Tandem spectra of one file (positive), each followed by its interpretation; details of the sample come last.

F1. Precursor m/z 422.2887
{351.2323 [999](C24H31O2+) 369.2426 [899](C24H33O3+) 387.2537 [693](C24H35O4+) 323.2367 [490](C23H31O+) 305.2259 [321](C23H29+) 405.2628 [214](C24H37O5+) 74.0717 [212] 95.0856 [170](C7H11+) 333.2194 [166] 81.0701 [150](C6H9+) 352.2352 [149] 370.2454 [135] 159.1170 [129](C12H15+) 243.1380 [124] 107.0855 [119](C8H11+) 277.2166 [118](C18H29O2+) 173.1177 [113](C9H17O3+) 223.1487 [108](C17H19+) 195.1174 [105](C15H15+) 147.1169 [104](C11H15+) 123.1170 [95](C9H15+) 189.1121 [90](C9H17O4+)}
[M+NH4]+ of C24H36O5; a weak lead is 3a-7,12-diketo-cholanic-acid, CC(CCC(=O)O)C1CCC2C3C(=O)CC4CC(O)CCC4(C)C3CC(=O)C12C or something close to it. Class: Steroids and steroid derivatives. Estimated probability 0.63. Retention 4.4 min.
Chance of each structure for C24H36O5 [M+NH4]+: 0.33 3a-7,12-diketo-cholanic-acid, CC(CCC(=O)O)C1CCC2C3C(=O)CC4CC(O)CCC4(C)C3CC(=O)C12C | 0.05 3alpha-Hydroxy-1,7-dioxo-5beta-cholan-24-oic Acid, CC(CCC(=O)O)C1CCC2C3C(=O)CC4CC(O)CC(=O)C4(C)C3CCC12C | 0.03 CC(CCC(=O)O)C1CCC2C3CC(=O)C4CC(=O)CCC4(C)C3CC(O)C12C | 0.59 none of these

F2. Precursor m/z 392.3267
{392.3279 [999](precursor) 149.0235 [508] 355.2635 [368] 363.3013 [341](C22H39N2O2+) 375.3018 [226](C23H39N2O2+) 356.2669 [216] 159.1167 [142](C12H15+) 345.2901 [133](C22H37N2O+) 119.0854 [133](C9H11+) 373.2739 [127] 81.0700 [119](C6H9+) 147.1169 [114](C11H15+) 161.1329 [106](C12H17+) 135.1170 [102](C10H15+) 374.2772 [96] 105.0699 [93](C8H9+) 95.0604 [92](C5H7N2+) 145.1012 [91](C11H13+) 121.1011 [90](C9H13+) 107.0856 [89](C8H11+) 95.0855 [87](C7H11+) 133.1012 [85](C10H13+)}
Tentative composition C23H42N3O2+. Estimated probability 0.54. Retention 4.4 min.

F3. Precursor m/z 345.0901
{228.0480 [999](C13H10NOS+) 274.0529 [179](C14H12NO3S+) 345.0910 [169](precursor) 229.0512 [61] 308.2586 [46] 82.0653 [35] 327.0790 [27] 256.0432 [24] 81.0700 [24] 219.1747 [23]}
C17H17N2O4S+; most likely C17H16N2O4S as [M+H]+. No structure assigned. A better scan would help confirm this. Estimated probability 0.75. Retention 4.4 min.

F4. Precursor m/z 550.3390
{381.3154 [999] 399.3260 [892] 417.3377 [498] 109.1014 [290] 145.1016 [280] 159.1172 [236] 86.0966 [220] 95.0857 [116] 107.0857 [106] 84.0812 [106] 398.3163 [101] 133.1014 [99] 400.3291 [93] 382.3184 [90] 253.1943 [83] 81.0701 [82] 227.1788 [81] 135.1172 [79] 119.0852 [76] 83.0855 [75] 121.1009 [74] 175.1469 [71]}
Ion formula C27H52NO8S+; adduct and structure open. Retention 4.4 min.

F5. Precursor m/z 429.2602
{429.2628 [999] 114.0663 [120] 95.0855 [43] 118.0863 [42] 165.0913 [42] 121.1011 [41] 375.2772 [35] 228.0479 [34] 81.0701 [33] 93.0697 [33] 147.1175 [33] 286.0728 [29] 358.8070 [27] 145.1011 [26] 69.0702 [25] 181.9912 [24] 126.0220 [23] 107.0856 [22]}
Tentative composition C24H38NaO5+. This ion alone may not settle the call. Retention 4.4 min.

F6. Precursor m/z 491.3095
{84.0809 [999](C5H10N+) 473.3011 [827](C27H41N2O5+) 130.0864 [442](C6H12NO2+) 255.1703 [304](C13H23N2O3+) 128.0707 [243](C6H10NO2+) 183.1857 [213](C11H23N2+) 166.1592 [209](C11H20N+) 327.1953 [175](C21H27O3+) 491.3116 [160](precursor) 128.1070 [141](C7H14NO+) 474.3045 [123] 100.1122 [120](C6H14N+) 481.2479 [114] 405.2389 [112](C22H33N2O5+) 410.2704 [107](C26H36NO3+) 455.2880 [104] 173.1327 [102](C13H17+) 201.1273 [95](C14H17O+) 82.0652 [90](C5H8N+) 404.2319 [88] 210.1489 [82](C12H20NO2+) 463.2376 [81]}
Tentative composition C27H43N2O6+. Estimated probability 0.77. Retention 4.6 min.

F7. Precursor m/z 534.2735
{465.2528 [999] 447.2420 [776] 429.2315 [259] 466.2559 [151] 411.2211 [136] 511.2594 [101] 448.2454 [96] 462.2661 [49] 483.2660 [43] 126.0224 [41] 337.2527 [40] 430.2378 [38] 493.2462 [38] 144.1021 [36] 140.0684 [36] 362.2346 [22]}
Candidate ion formulas, none certain: C25H44NO9S+ 0.30. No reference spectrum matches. Retention 4.5 min.

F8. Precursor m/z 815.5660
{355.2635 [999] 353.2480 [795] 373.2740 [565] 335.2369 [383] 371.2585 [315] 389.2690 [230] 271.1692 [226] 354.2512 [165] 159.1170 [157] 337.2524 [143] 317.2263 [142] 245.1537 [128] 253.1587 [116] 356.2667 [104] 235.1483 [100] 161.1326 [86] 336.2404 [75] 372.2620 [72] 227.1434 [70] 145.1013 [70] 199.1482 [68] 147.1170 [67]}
Low-mass fragments fit 161.1326 C12H17+, 159.1170 C12H15+, 147.1170 C11H15+, 145.1013 C11H13+. No confident formula. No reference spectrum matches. Retention 4.6 min.

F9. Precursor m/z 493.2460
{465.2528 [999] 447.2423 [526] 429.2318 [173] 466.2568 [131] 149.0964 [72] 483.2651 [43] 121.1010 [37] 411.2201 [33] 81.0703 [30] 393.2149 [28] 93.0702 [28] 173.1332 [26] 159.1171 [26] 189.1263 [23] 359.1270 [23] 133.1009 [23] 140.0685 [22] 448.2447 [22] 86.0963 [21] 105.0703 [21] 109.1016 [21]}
Neutral losses: CO to 465.2528, CH2O2 to 447.2423, CH2O2 + H2O to 429.2318. Low-mass fragments fit 149.0964 C10H13O+. No confident formula. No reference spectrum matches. Retention 4.5 min.

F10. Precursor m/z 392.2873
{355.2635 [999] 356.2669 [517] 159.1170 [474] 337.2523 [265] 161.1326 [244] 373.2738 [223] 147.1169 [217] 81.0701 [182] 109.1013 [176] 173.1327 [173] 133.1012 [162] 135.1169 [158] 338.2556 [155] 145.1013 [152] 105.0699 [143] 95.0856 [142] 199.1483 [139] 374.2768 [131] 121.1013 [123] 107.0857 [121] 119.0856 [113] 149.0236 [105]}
[M+H-H2O]+ of C24H40O5; probably cholic acid, CC(CCC(=O)O)C1CCC2C3C(O)CC4CC(O)CCC4(C)C3CC(O)C12C or a near isomer. Class: Steroids and steroid derivatives. What was isolated is the M+1 isotope of that ion. Estimated probability 0.78. Retention 4.6 min.

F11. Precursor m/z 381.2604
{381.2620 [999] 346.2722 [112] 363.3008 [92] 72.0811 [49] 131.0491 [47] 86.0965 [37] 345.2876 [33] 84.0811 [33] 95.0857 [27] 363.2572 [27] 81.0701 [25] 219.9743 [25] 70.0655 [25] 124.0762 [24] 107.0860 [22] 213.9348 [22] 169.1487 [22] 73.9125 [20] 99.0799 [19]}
Low-mass fragments fit 124.0762 C7H10NO+, 107.0860 C8H11+, 95.0857 C7H11+, 86.0965 C5H12N+, 84.0811 C5H10N+, 81.0701 C6H9+, 72.0811 C4H10N+, 70.0655 C4H8N+. Commonly read as 86.0965 (leucine or isoleucine immonium), 84.0811 (lysine or pipecolate immonium), 70.0655 (proline immonium), though other structures fit. No confident formula. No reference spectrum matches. Retention 4.4 min.

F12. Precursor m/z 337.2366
{319.2426 [999] 159.1171 [536](C12H15+) 209.1325 [311] 223.1485 [298](C17H19+) 211.1479 [279] 185.1327 [260](C14H17+) 81.0699 [232](C6H9+) 107.0858 [217](C8H11+) 109.1012 [217](C8H13+) 95.0854 [216](C7H11+) 123.0802 [210](C8H11O+) 93.0700 [202](C7H9+) 145.1010 [195](C11H13+) 157.1013 [194](C12H13+) 263.1790 [192] 173.1327 [191](C13H17+) 121.1015 [184](C9H13+) 161.1324 [181](C12H17+) 199.1478 [180] 135.1169 [158](C10H15+) 237.1644 [155](C18H21+) 147.1163 [154](C11H15+)}
Ion formula C20H33O4+; adduct and structure open. Estimated probability 0.93. Retention 4.5 min.
Chance of each structure for C20H32O4 [M+H]+: 0.07 CC12CCC(O)CC1=CC(O)C1C2C(O)CC2(C)C1CCC2(C)O | 0.04 C=C1C2CC(O)C3C4(C)CCC(O)C(C)(C)C4CC(O)C3(C2)C1O | 0.03 COC1CC2C3C(O)CC4CC(O)CCC4(C)C3CCC2(C)C1=O | 0.86 none of these

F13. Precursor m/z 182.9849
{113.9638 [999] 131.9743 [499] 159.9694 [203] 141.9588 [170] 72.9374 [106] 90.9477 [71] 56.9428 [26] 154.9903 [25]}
Reads as inorganic or metal-containing ion. Estimated probability 0.80. Retention 4.4 min.

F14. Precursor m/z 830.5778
{353.2480 [999](C24H33O2+) 389.2691 [588](C24H37O4+) 371.2585 [415](C24H35O3+) 407.2797 [374](C24H39O5+) 335.2369 [328](C24H31O+) 271.1694 [164](C18H23O2+) 424.3063 [108](C24H42NO5+) 354.2514 [103] 317.2263 [101](C24H29+) 307.2416 [93](C23H31+) 245.1536 [91](C16H21O2+) 243.1380 [90](C16H19O2+) 253.1587 [78](C18H21O+) 390.2726 [64] 235.1485 [49](C18H19+) 372.2623 [44] 408.2831 [43] 336.2405 [39] 297.1843 [36] 227.1430 [34] 285.1845 [30] 225.1636 [23]}
[2M+NH4]+ of C24H38O5; probably 3-Dehydrocholic acid, CC(CCC(=O)O)C1CCC2C3C(O)CC4CC(=O)CCC4(C)C3CC(O)C12C or a near isomer. Class: Steroids and steroid derivatives. This ion alone may not settle the call. Estimated probability 0.82. Retention 4.6 min.

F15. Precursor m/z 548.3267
{397.3105 [999] 415.3212 [742] 86.0966 [544] 379.3021 [451](C24H43OS+) 72.0811 [439] 140.0684 [347] 468.3701 [320](C27H50NO5+) 109.1013 [264](C8H13+) 297.2205 [207](C21H29O+) 416.3253 [107] 184.0729 [99] 398.3112 [97] 149.1323 [87](C11H17+) 70.0655 [85] 253.1935 [84] 355.2616 [75] 159.1166 [66](C12H15+) 161.1313 [65] 291.2420 [64] 95.0856 [64](C7H11+) 109.1484 [63] 84.0811 [62]}
Tentative composition C27H50NO8S+. Estimated probability 0.69. Retention 4.3 min.

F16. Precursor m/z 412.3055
{341.2482 [999](C23H33O2+) 359.2590 [299](C23H35O3+) 342.2516 [126] 323.2363 [96](C23H31O+) 213.1642 [67](C16H21+) 159.1174 [60](C12H15+) 281.2263 [57](C21H29+) 171.1171 [51](C13H15+) 107.0853 [50](C8H11+) 95.0856 [49](C7H11+) 213.1287 [48] 360.2632 [48] 185.1325 [41](C14H17+) 81.0702 [40](C6H9+) 161.1327 [39] 231.1378 [39] 133.1012 [38] 305.2267 [34] 147.1172 [33] 145.1013 [31] 279.2112 [29] 105.0702 [27]}
[M+NH4]+ of C23H38O5; best candidate, uncertain: Norcholic acid, CC(CC(=O)O)C1CCC2C3C(O)CC4CC(O)CCC4(C)C3CC(O)C12C. Class: Steroids and steroid derivatives. Estimated probability 0.53. Retention 4.6 min.
Chance of each structure for C23H38O5 [M+NH4]+: 0.53 Norcholic acid, CC(CC(=O)O)C1CCC2C3C(O)CC4CC(O)CCC4(C)C3CC(O)C12C | 0.08 CC(CCC(=O)O)C1CCC2C1C(O)CC1C2C(O)CC2CC(O)CCC21C | 0.05 CC(CCC(=O)O)C1CCC2C3C(O)CC4CC(O)CCC4C3CC(O)C12C | 0.04 Noravicholic acid, CC(CC(=O)O)C1C(O)CC2C3C(O)CC4CC(O)CCC4(C)C3CCC21C | 0.04 CC(CCC(=O)O)C1C(O)CC2C1CCC1C2C(O)CC2CC(O)CCC21C | 0.26 none of these

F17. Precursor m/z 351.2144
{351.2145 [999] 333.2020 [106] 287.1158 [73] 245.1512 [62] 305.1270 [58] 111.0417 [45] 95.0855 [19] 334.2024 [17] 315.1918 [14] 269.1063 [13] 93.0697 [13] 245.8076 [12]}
C18H32NaO5+; most likely C18H32O5 as [M+Na]+. No structure assigned. Retention 4.5 min.

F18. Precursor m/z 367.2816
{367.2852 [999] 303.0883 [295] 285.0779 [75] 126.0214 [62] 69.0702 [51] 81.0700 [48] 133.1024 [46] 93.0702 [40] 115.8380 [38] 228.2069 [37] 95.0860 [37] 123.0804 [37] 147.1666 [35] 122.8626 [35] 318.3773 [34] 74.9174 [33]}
Low-mass fragments fit 95.0860 C7H11+, 93.0702 C7H9+, 81.0700 C6H9+, 69.0702 C5H9+. No confident formula. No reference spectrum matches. Retention 4.4 min.

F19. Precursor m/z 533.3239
{462.2682 [999](C26H40NO4S+) 337.2544 [561](C24H33O+) 142.9385 [442] 126.0220 [406](C2H8NO3S+) 480.2771 [338](C26H42NO5S+) 409.1222 [301] 463.2712 [235] 209.1318 [204] 319.2425 [137] 483.2660 [136](C25H41NO6S+•) 465.2538 [122](C25H39NO5S+•) 159.1171 [96](C12H15+) 230.0264 [94](C12H8NO2S+) 180.1026 [90](C10H14NO2+) 107.0859 [82](C8H11+) 86.0963 [82](C5H12N+) 95.0860 [81](C7H11+) 227.1444 [77] 123.0445 [69](C7H7O2+) 208.0645 [66](C7H14NO4S+) 227.1794 [65](C17H23+) 199.1475 [65](C15H19+)}
[M+NH4]+ of C26H45NO7S; probably Taurocholic acid, CC(CCC(=O)NCCS(=O)(=O)O)C1CCC2C3C(O)CC4CC(O)CCC4(C)C3CC(O)C12C or a near isomer. Class: Steroids and steroid derivatives. Estimated probability 0.76. Retention 4.4 min.

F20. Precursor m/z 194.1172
{194.1178 [999](precursor) 135.0441 [529](C8H7O2+) 58.0656 [142](C3H8N+) 89.0598 [32] 152.1075 [29](C9H14NO+) 107.0491 [24](C7H7O+) 136.0476 [19]}
[M]+ of C11H16NO2; best candidate, uncertain: (4-carboxyphenyl)methyl-trimethylazanium, C[N+](C)(C)Cc1ccc(C(=O)O)cc1. Estimated probability 0.57. Retention 4.6 min.
Chance of each structure for C11H16NO2 [M]+: 0.57 (4-carboxyphenyl)methyl-trimethylazanium, C[N+](C)(C)Cc1ccc(C(=O)O)cc1 | 0.06 (3-carboxyphenyl)methyl-trimethylazanium, C[N+](C)(C)Cc1cccc(C(=O)O)c1 | 0.37 none of these

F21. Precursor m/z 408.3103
{355.2636 [999](C24H35O2+) 353.2477 [385] 371.2585 [286] 373.2744 [255](C24H37O3+) 354.2510 [200] 107.0855 [154](C8H11+) 213.1640 [141](C16H21+) 159.1171 [139](C12H15+) 335.2355 [138] 356.2672 [136] 95.0857 [131](C7H11+) 147.1170 [127](C11H15+) 145.1013 [125](C11H13+) 81.0701 [123](C6H9+) 372.2611 [122] 325.2516 [113](C23H33O+) 157.1015 [110](C12H13+) 135.1169 [108](C10H15+) 389.2670 [103] 119.0856 [102](C9H11+) 93.0700 [102](C7H9+) 199.1484 [101](C15H19+)}
C24H42NO4+; most likely C24H38O4 as [M+NH4]+. No structure assigned. Class: Steroids and steroid derivatives. Estimated probability 0.71. Retention 4.3 min.
Chance of each structure: 0.26 7alpha-hydroxy-3-oxo-5beta-cholan-24-oate, CC(CCC(=O)O)C1CCC2C3C(O)CC4CC(=O)CCC4(C)C3CCC12C as [M+NH4]+ | 0.06 Apocholic acid, CC(CCC(=O)O)C1CCC2=C3CCC4CC(O)CCC4(C)C3CC(O)C21C as [M+NH4]+ | 0.06 3a,7k-chenodeoxy-cholic-acid, CC(CCC(=O)O)C1CCC2C3C(=O)CC4CC(O)CCC4(C)C3CCC12C as [M+NH4]+ | 0.04 CC(CCC(=O)O)C1CCC2C3C(O)CC4CC(N)CCC4(C)C3CC(O)C12C as [M+H]+ | 0.58 none of these

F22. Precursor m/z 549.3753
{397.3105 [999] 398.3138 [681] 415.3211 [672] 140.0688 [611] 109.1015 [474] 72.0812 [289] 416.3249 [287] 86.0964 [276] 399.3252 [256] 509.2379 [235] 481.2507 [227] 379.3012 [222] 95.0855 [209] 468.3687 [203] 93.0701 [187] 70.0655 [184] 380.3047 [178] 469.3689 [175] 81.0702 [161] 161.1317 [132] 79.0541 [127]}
Low-mass fragments fit 109.1015 C8H13+, 95.0855 C7H11+, 93.0701 C7H9+, 86.0964 C5H12N+, 81.0702 C6H9+, 79.0541 C6H7+, 72.0812 C4H10N+, 70.0655 C4H8N+. Commonly read as 86.0964 (leucine or isoleucine immonium), 70.0655 (proline immonium), though other structures fit. No confident formula. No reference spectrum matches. Retention 4.4 min.
